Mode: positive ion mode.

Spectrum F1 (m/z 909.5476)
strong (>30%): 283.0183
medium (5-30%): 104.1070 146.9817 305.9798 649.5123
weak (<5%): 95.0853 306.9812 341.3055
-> Tentatively the lipid PI 38:4 (C47H83O13P, [M+Na]+). This ion alone may not settle the call. Estimated probability 0.66. RT 9.9 min.
Peak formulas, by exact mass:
95.0853 C7H11+
146.9817 C2H5NaO4P+
283.0183 C6H13NaO9P+
341.3055 C21H41O3+

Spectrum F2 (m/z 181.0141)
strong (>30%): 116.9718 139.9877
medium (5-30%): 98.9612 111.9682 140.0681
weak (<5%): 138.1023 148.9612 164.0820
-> Reads as inorganic or metal-containing ion. Estimated probability 0.80. RT 9.9 min.

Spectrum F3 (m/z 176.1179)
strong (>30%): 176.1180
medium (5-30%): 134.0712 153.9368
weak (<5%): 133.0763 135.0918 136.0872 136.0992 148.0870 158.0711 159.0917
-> Ion formula probably C10H14N3+. Estimated probability 0.78. RT 9.9 min.
Peak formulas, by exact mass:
133.0763 C8H9N2+ (C2H5N lost)
134.0712 C7H8N3+ (C3H6 lost)
135.0918 C8H11N2+ (C2H3N lost)
136.0872 C7H10N3+ (C3H4 lost)
136.0992 C8H12N2+•
148.0870 C8H10N3+ (C2H4 lost)
159.0917 C10H11N2+ (NH3 lost)
176.1180 C10H14N3+ (precursor)

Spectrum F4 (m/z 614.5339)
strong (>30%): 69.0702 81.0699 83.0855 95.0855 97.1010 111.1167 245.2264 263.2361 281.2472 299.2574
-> Ion formula probably C36H72NO6+. Estimated probability 0.62. RT 9.9 min.
Peak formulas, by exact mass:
69.0702 C5H9+
81.0699 C6H9+
83.0855 C6H11+
95.0855 C7H11+
97.1010 C7H13+
111.1167 C8H15+
245.2264 C18H29+
263.2361 C18H31O+
281.2472 C18H33O2+
299.2574 C18H35O3+

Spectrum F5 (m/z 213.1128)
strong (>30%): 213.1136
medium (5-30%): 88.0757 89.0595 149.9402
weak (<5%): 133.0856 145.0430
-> Small ions: 89.0595 C4H9O2+, 88.0757 C4H10NO+. RT 9.9 min.

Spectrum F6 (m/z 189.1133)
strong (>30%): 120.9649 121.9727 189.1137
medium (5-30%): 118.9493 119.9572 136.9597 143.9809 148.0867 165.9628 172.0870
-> Reads as inorganic or metal-containing ion. Estimated probability 0.80. RT 9.9 min.

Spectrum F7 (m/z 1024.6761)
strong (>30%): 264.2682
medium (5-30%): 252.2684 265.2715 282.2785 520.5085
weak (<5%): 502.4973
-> Ion C52H98NO18+, likely [M+H]+ of C52H97NO18; structure open. Estimated probability 0.98. RT 10.0 min.
Structure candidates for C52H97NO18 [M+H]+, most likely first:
CCCCCCCCCCCCCC=CC(O)C(COC1OC(CO)C(OC2OC(CO)C(OC3OC(CO)C(O)C(O)C3O)C(O)C2O)C(O)C1O)NC(=O)CCCCCCCCCCCCCCC, p=0.29
iGb3Cer d18:1/16:0, CCCCCCCCCCCCCC=CC(O)C(COC1OC(CO)C(OC2OC(CO)C(O)C(OC3OC(CO)C(O)C(O)C3O)C2O)C(O)C1O)NC(=O)CCCCCCCCCCCCCCC, p=0.09
CCCCCCCCCCCCCC=CC(O)C(COC1OC(COC2OC(COC3OC(CO)C(O)C(O)C3O)C(O)C(O)C2O)C(O)C(O)C1O)NC(=O)CCCCCCCCCCCCCCC, p=0.05
something else, p=0.57
Peak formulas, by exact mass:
252.2684 C17H34N+
264.2682 C18H34N+
282.2785 C18H36NO+
502.4973 C34H64NO+

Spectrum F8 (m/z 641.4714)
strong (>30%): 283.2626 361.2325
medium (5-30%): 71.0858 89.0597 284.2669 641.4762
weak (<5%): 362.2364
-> Small ions: 89.0597 C4H9O2+, 71.0858 C5H11+. RT 10.0 min.

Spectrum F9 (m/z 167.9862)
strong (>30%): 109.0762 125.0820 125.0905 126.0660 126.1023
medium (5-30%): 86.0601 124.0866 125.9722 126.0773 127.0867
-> Not annotated. RT 10.0 min.

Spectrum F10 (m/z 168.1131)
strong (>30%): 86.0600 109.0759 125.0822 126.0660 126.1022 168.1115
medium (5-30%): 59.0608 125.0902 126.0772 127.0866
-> The ion is C8H14N3O+. Estimated probability 0.96. RT 10.0 min.
Peak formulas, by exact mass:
59.0608 C2H7N2+
86.0600 C4H8NO+ (C4H6N2 lost)
109.0759 C6H9N2+ (C2H5NO lost)
126.0660 C5H8N3O+ (C3H6 lost)
126.1022 C6H12N3+ (C2H2O lost)
127.0866 C6H11N2O+ (C2H3N lost)
168.1115 C8H14N3O+ (precursor)

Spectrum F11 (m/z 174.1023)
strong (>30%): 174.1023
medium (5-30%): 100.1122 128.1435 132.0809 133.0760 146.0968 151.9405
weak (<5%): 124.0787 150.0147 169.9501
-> Ion formula probably C10H12N3+. This ion alone may not settle the call. RT 10.0 min.

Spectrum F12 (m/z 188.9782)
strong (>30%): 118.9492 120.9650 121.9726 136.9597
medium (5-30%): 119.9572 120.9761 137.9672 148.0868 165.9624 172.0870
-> Reads as inorganic or metal-containing ion. Estimated probability 0.80. RT 10.0 min.

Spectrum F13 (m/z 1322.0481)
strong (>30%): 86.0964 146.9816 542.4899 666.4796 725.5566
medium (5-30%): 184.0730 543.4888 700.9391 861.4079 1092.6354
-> Ion formula probably C72H147N4O12P2+. This ion alone may not settle the call. Much of the strong signal is not assigned to this ion. RT 10.0 min.

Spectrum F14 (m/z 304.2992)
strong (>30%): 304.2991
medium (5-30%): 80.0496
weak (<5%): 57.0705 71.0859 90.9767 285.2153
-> [M]+ of C21H38N; probably Cetylpyridinium, CCCCCCCCCCCCCCCC[n+]1ccccc1 or a near isomer. Estimated probability 0.80. RT 10.1 min.
Structure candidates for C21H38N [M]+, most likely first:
Cetylpyridinium, CCCCCCCCCCCCCCCC[n+]1ccccc1, p=0.80
something else, p=0.20
Peak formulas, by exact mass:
57.0705 C4H9+
71.0859 C5H11+
80.0496 C5H6N+
304.2991 C21H38N+ (precursor)

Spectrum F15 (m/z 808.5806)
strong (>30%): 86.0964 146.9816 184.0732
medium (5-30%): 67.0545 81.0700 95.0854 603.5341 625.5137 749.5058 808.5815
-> Ion C44H84NNaO8P+, likely [M+Na]+ of C44H84NO8P; structure open. Likely class: Glycerophospholipids. Estimated probability 0.74. RT 10.1 min.
Peak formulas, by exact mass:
67.0545 C5H7+
81.0700 C6H9+
86.0964 C5H12N+
95.0854 C7H11+
146.9816 C2H5NaO4P+
749.5058 C41H75NaO8P+ (C3H9N lost)
808.5815 C44H84NNaO8P+ (precursor)

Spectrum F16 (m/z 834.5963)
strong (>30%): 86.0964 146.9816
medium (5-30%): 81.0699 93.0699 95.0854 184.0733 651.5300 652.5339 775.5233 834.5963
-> Ion C46H86NNaO8P+, likely [M+Na]+ of C46H86NO8P; structure open. Likely class: Glycerophospholipids. Estimated probability 0.83. RT 10.1 min.
Peak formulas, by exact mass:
81.0699 C6H9+
86.0964 C5H12N+
93.0699 C7H9+
95.0854 C7H11+
146.9816 C2H5NaO4P+
775.5233 C43H77NaO8P+ (C3H9N lost)
834.5963 C46H86NNaO8P+ (precursor)

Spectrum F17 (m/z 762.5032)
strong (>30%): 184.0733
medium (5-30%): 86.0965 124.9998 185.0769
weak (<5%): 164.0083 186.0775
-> Ion formula probably C41H74NNaO8P+. Estimated probability 0.78. RT 10.1 min.
Peak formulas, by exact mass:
86.0965 C5H12N+
164.0083 C2H8NNaO4P+

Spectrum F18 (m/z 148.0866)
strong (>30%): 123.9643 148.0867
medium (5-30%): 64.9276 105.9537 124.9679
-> The ion is C8H10N3+. This ion alone may not settle the call. Much of the strong signal is not assigned to this ion. RT 10.1 min.

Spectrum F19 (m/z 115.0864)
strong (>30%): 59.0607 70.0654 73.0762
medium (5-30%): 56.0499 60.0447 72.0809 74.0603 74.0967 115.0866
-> Ion C5H11N2O+, likely [M+H]+ of C5H10N2O; structure open. Estimated probability 0.89. RT 10.1 min.
Structure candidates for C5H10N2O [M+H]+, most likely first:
N-(1-aminopropylidene)acetamide, CCC(N)=NC(C)=O, p=0.12
N-ethanimidoyl-N-methylacetamide, CC(=N)N(C)C(C)=O, p=0.05
something else, p=0.83
Peak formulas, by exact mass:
56.0499 C3H6N+ (C2H5NO lost)
59.0607 C2H7N2+ (C3H4O lost)
60.0447 C2H6NO+ (C3H5N lost)
70.0654 C4H8N+ (CH3NO lost)
72.0809 C4H10N+ (HNCO lost)
73.0762 C3H9N2+ (C2H2O lost)
74.0603 C3H8NO+ (C2H3N lost)
115.0866 C5H11N2O+ (precursor)

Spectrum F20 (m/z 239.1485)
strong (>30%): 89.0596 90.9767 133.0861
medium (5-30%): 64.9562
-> Tentatively pentaethylene glycol, OCCOCCOCCOCCOCCO (C10H22O6, [M+H]+). Estimated probability 0.65. RT 10.1 min.
Structure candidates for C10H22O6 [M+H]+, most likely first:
pentaethylene glycol, OCCOCCOCCOCCOCCO, p=0.65
COCC(O)COCCOCCOCCO, p=0.03
something else, p=0.32
Peak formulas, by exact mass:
89.0596 C4H9O2+
133.0861 C6H13O3+

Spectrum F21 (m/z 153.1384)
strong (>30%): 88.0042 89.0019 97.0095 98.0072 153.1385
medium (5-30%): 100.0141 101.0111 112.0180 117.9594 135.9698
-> Ion formula probably C9H17N2+. This ion alone may not settle the call. Much of the strong signal is not assigned to this ion. RT 10.2 min.

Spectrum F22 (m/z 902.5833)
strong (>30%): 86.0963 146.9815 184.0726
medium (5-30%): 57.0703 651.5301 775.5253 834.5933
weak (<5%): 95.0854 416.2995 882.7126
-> Ion formula probably C49H86NNaO10P+. This ion alone may not settle the call. Estimated probability 0.69. RT 10.2 min.
Peak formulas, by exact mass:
57.0703 C4H9+
86.0963 C5H12N+
95.0854 C7H11+
146.9815 C2H5NaO4P+

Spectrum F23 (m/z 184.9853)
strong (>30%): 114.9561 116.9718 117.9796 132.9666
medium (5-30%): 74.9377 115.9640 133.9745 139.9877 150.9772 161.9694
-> Reads as inorganic or metal-containing ion. Estimated probability 0.80. RT 10.2 min.

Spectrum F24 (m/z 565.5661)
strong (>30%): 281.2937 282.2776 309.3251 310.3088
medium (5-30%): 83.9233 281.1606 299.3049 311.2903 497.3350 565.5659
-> [M+H]+ of C36H72N2O2; probably N-[2-(hexadecanoylamino)ethyl]octadecanamide, CCCCCCCCCCCCCCCCCC(=O)NCCNC(=O)CCCCCCCCCCCCCCC or a near isomer. Estimated probability 0.72. RT 10.2 min.
Structure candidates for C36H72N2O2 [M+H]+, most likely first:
N-[2-(hexadecanoylamino)ethyl]octadecanamide, CCCCCCCCCCCCCCCCCC(=O)NCCNC(=O)CCCCCCCCCCCCCCC, p=0.72
something else, p=0.28
Peak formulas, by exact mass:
281.2937 C18H37N2+
299.3049 C18H39N2O+
309.3251 C20H41N2+
310.3088 C20H40NO+
565.5659 C36H73N2O2+ (precursor)

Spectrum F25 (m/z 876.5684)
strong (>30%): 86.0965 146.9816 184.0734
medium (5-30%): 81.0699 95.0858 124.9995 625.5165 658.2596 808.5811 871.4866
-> Small ions: 95.0858 C7H11+, 86.0965 C5H12N+, 81.0699 C6H9+. RT 10.2 min.

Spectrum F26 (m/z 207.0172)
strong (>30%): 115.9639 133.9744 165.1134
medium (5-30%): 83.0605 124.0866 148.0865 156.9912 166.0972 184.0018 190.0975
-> Small ions: 83.0605 C4H7N2+. RT 10.2 min.

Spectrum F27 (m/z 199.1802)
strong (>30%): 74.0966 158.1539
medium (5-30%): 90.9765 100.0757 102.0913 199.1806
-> Ion formula probably C11H23N2O+. Estimated probability 0.89. RT 10.3 min.
Peak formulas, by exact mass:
74.0966 C4H12N+
100.0757 C5H10NO+ (C6H13N lost)
102.0913 C5H12NO+ (C6H11N lost)
158.1539 C9H20NO+ (C2H3N lost)
199.1806 C11H23N2O+ (precursor)

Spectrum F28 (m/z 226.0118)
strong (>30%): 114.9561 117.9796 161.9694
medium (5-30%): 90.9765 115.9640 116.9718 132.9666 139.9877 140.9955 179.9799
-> Reads as inorganic or metal-containing ion. Estimated probability 0.80. RT 10.3 min.

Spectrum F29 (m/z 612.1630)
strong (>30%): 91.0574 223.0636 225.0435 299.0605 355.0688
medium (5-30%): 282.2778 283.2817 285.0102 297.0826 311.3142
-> Reads as siloxane background ion. Estimated probability 0.95. RT 10.3 min.

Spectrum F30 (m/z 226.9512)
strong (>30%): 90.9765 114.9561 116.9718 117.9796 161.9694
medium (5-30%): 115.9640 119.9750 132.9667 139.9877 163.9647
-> Reads as inorganic or metal-containing ion. Estimated probability 0.80. RT 10.3 min.

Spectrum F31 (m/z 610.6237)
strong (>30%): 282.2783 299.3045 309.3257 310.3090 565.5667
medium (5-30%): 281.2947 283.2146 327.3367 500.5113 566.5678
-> Precursor loses C2H7N to 565.5667. Ranked ion formulas (unconfirmed): C38H80N3O2+ 0.79. The first would be C38H79N3O2 as [M+H]+. Under C38H80N3O2+: fragment formulas: 565.5667 C36H73N2O2+, 327.3367 C20H43N2O+, 310.3090 C20H40NO+, 309.3257 C20H41N2+, 299.3045 C18H39N2O+, 282.2783 C18H36NO+, 281.2947 C18H37N2+. RT 10.3 min.

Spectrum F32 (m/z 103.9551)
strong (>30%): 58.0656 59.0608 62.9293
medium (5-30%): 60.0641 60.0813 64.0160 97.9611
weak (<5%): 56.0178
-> Reads as inorganic or metal-containing ion. A better scan would help confirm this. Estimated probability 0.72. RT 10.4 min.

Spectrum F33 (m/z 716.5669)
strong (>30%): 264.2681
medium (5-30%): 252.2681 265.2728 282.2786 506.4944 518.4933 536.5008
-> Probably HexCer 34:1;O3, C40H77NO9, as [M+H]+. Estimated probability 0.73. RT 10.4 min.
Peak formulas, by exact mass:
252.2681 C17H34N+
264.2681 C18H34N+
282.2786 C18H36NO+
506.4944 C33H64NO2+
518.4933 C34H64NO2+
536.5008 C34H66NO3+

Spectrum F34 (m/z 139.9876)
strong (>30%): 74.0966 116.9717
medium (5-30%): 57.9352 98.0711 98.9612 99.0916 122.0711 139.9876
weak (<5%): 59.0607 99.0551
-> Likely nickel adduct ion: NiC4H6N2+. Estimated probability 0.60. RT 10.4 min.

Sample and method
Sample origin: Homo sapiens
Acquired on: Q Exactive
Sample: method: Kinetex 1.3 um C18; extract: 80% ethanol; material: serum (NIST SRM 1950); dose: dilution factor 1
Study: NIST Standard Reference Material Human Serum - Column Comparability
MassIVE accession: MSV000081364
